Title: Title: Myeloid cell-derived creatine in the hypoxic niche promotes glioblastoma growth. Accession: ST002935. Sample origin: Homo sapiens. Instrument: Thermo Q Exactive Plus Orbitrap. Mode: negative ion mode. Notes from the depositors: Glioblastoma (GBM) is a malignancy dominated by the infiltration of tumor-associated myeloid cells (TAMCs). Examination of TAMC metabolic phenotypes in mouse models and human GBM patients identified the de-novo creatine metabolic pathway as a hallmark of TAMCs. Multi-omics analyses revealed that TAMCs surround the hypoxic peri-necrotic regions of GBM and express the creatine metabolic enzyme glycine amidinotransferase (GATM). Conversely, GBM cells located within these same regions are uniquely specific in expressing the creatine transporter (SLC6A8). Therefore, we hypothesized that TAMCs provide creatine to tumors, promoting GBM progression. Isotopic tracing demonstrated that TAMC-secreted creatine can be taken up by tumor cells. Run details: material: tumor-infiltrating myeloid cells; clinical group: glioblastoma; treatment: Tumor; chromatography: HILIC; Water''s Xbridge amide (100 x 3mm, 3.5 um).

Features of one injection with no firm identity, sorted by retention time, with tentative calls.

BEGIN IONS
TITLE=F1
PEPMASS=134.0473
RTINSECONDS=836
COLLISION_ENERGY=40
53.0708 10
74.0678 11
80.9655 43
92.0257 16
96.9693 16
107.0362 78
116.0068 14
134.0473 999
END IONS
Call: The ion is C5H4N5-.

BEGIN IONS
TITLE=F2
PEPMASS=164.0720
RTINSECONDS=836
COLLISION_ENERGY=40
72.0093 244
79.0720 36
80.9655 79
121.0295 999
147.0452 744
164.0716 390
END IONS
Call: Tentatively Phenylalanine, NC(Cc1ccccc1)C(=O)O (C9H11NO2, [M-H]-).
Assigned peaks: 72.0093: C2H2NO2- (C7H8 lost) | 121.0295: C7H5O2- (C2H5N lost) | 147.0452: C9H7O2- (NH3 lost) | 164.0716: C9H10NO2- precursor
Ranked candidates for C9H11NO2 [M-H]-: Phenylalanine, NC(Cc1ccccc1)C(=O)O 54% | none of these 46%

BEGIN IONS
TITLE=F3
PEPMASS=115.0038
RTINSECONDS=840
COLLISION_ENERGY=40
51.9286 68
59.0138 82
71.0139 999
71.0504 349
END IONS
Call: [M-H]- of C4H4O4; a weak lead is Fumaric acid, O=C(O)C=CC(=O)O or something close to it. The spectrum may be mixed.
Assigned peaks: 59.0138: C2H3O2- (C2O2 lost) | 71.0139: C3H3O2- (CO2 lost)
Ranked candidates for C4H4O4 [M-H]-: Fumaric acid, O=C(O)C=CC(=O)O 45% | none of these 55%

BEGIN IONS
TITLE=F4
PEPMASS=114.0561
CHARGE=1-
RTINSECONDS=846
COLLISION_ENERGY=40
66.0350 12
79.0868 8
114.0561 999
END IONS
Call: C5H8NO2-; most likely C5H9NO2 as [M-H]-. No structure assigned. A better scan would help confirm this.
Assigned peaks: 66.0350: C4H4N- (CH4O2 lost) | 114.0561: C5H8NO2- precursor
Ranked candidates for C5H9NO2 [M-H]-: N-Methyldiacetamide, CC(=O)N(C)C(C)=O 12% | 2-(prop-1-en-2-ylamino)acetic acid, C=C(C)NCC(=O)O 8% | N-hydroxy-N-prop-1-en-2-ylacetamide, C=C(C)N(O)C(C)=O 3% | N-(2-oxopropyl)acetamide, CC(=O)CNC(C)=O 3% | none of these 74%

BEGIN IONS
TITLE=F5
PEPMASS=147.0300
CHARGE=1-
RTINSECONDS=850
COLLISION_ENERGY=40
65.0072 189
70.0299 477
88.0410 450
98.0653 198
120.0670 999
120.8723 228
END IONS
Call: The ion is C5H7O5-. A better scan would help confirm this. Much of the strong signal is not assigned to this ion.

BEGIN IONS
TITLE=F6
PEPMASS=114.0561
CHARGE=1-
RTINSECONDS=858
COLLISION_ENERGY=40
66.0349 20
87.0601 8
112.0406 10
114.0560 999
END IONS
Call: C5H8NO2-; most likely C5H9NO2 as [M-H]-. No structure assigned.
Assigned peaks: 66.0349: C4H4N- (CH4O2 lost) | 114.0560: C5H8NO2- precursor

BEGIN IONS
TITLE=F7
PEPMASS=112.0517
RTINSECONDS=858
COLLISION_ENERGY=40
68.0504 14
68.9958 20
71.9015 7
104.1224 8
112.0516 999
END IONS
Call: Tentative composition C4H6N3O-.

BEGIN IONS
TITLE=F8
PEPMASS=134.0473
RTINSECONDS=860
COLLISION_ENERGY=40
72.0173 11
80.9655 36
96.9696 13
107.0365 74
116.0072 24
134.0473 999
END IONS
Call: The ion is C5H4N5-.

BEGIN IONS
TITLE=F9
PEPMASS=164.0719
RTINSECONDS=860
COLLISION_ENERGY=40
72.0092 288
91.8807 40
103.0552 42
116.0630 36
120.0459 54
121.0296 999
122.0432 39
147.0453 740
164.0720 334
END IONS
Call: Tentatively Phenylalanine, NC(Cc1ccccc1)C(=O)O (C9H11NO2, [M-H]-).
Assigned peaks: 72.0092: C2H2NO2- (C7H8 lost) | 103.0552: C8H7- (CH3NO2 lost) | 120.0459: C7H6NO- (C2H4O lost) | 121.0296: C7H5O2- (C2H5N lost) | 147.0453: C9H7O2- (NH3 lost) | 164.0720: C9H10NO2- precursor
Ranked candidates for C9H11NO2 [M-H]-: Phenylalanine, NC(Cc1ccccc1)C(=O)O 54% | none of these 46%

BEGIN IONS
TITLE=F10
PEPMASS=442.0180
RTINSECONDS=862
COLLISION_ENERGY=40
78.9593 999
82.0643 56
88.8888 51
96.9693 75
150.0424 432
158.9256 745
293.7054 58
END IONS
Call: [M-H]- of C10H15N5O11P2; a weak lead is Guanosine diphosphate, Nc1nc(=O)c2ncn(C3OC(COP(=O)(O)OP(=O)(O)O)C(O)C3O)c2[nH]1 or something close to it. Likely class: Purine nucleotides.
Assigned peaks: 78.9593: O3P- | 96.9693: H2O4P- | 150.0424: C5H4N5O-
Ranked candidates for C10H15N5O11P2 [M-H]-: Guanosine diphosphate, Nc1nc(=O)c2ncn(C3OC(COP(=O)(O)OP(=O)(O)O)C(O)C3O)c2[nH]1 43% | Nc1ncnc2c1[nH]c(=O)n2C1OC(COP(=O)(O)OP(=O)(O)O)C(O)C1O 5% | none of these 52%

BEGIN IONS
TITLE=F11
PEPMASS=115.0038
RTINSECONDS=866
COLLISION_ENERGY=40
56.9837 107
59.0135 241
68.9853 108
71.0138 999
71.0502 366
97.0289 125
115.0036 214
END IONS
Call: C4H3O4-; most likely C4H4O4 as [M-H]-. No structure assigned. A better scan would help confirm this. The spectrum may be mixed.
Assigned peaks: 59.0135: C2H3O2- (C2O2 lost) | 71.0138: C3H3O2- (CO2 lost) | 115.0036: C4H3O4- precursor
Ranked candidates for C4H4O4 [M-H]-: Fumaric acid, O=C(O)C=CC(=O)O 17% | 3-hydroxy-4-oxobut-2-enoic acid, O=CC(O)=CC(=O)O 5% | O=CC=C(O)C(=O)O (in silico) 5% | none of these 73%

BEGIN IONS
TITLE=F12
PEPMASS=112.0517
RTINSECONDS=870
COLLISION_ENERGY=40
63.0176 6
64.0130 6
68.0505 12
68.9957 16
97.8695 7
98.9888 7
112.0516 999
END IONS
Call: Tentative composition C4H6N3O-.

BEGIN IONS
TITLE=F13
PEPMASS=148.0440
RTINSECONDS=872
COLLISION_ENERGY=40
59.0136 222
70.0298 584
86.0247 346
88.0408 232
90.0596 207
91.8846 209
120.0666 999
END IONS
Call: The ion is C5H10NO2S-. Much of the strong signal is not assigned to this ion. The spectrum may be mixed.

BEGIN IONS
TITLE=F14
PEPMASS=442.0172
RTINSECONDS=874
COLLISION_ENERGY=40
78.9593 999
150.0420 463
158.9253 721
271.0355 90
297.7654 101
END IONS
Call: Likely Guanosine diphosphate, Nc1nc(=O)c2ncn(C3OC(COP(=O)(O)OP(=O)(O)O)C(O)C3O)c2[nH]1 (C10H15N5O11P2, [M-H]-). Likely class: Purine nucleotides.
Assigned peaks: 78.9593: O3P- metaphosphate | 150.0420: C5H4N5O-
Ranked candidates for C10H15N5O11P2 [M-H]-: Guanosine diphosphate, Nc1nc(=O)c2ncn(C3OC(COP(=O)(O)OP(=O)(O)O)C(O)C3O)c2[nH]1 82% | none of these 18%

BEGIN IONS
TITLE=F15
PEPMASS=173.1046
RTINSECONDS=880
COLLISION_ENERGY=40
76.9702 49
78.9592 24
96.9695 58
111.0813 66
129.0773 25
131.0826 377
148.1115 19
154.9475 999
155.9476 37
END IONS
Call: Tentative composition C6H13N4O2-. A better scan would help confirm this. Much of the strong signal is not assigned to this ion. The spectrum may be mixed.

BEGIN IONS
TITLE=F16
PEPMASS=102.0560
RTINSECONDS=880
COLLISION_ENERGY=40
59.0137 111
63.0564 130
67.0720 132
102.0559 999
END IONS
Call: C4H8NO2-; most likely C4H9NO2 as [M-H]-. No structure assigned. The spectrum may be mixed.

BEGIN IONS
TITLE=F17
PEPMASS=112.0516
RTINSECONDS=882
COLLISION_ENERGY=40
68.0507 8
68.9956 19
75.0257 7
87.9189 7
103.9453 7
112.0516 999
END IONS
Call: Tentative composition C4H6N3O-.

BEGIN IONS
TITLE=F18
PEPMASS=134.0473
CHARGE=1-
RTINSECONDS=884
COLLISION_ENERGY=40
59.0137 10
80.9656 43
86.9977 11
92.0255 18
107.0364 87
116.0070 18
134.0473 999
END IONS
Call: The ion is C5H4N5-. A better scan would help confirm this.
Assigned peaks: 92.0255: C4H2N3- (CH2N2 lost) | 107.0364: C4H3N4- (HCN lost) | 134.0473: C5H4N5- precursor

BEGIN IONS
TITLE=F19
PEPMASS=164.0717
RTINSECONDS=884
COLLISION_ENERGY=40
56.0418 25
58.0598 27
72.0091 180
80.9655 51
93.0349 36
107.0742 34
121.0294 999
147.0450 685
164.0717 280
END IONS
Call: Tentatively Phenylalanine, NC(Cc1ccccc1)C(=O)O (C9H11NO2, [M-H]-).
Assigned peaks: 72.0091: C2H2NO2- (C7H8 lost) | 121.0294: C7H5O2- (C2H5N lost) | 147.0450: C9H7O2- (NH3 lost) | 164.0717: C9H10NO2- precursor
Ranked candidates for C9H11NO2 [M-H]-: Phenylalanine, NC(Cc1ccccc1)C(=O)O 54% | none of these 46%

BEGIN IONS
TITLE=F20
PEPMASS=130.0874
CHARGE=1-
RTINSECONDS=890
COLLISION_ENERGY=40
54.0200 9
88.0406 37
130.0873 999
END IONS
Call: The ion is C6H12NO2-. A better scan would help confirm this.
Assigned peaks: 88.0406: C3H6NO2- (C3H6 lost) | 130.0873: C6H12NO2- precursor

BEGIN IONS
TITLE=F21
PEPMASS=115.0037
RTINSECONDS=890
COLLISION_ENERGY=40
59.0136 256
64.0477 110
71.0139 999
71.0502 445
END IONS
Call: [M-H]- of C4H4O4; a weak lead is Fumaric acid, O=C(O)C=CC(=O)O or something close to it. The spectrum may be mixed.
Assigned peaks: 59.0136: C2H3O2- (C2O2 lost) | 71.0139: C3H3O2- (CO2 lost)
Ranked candidates for C4H4O4 [M-H]-: Fumaric acid, O=C(O)C=CC(=O)O 45% | none of these 55%

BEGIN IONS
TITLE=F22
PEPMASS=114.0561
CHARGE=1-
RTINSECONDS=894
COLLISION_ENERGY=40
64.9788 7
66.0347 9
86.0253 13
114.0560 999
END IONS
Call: C5H8NO2-; most likely C5H9NO2 as [M-H]-. No structure assigned.
Assigned peaks: 66.0347: C4H4N- (CH4O2 lost) | 86.0253: C3H4NO2- (C2H4 lost) | 114.0560: C5H8NO2- precursor
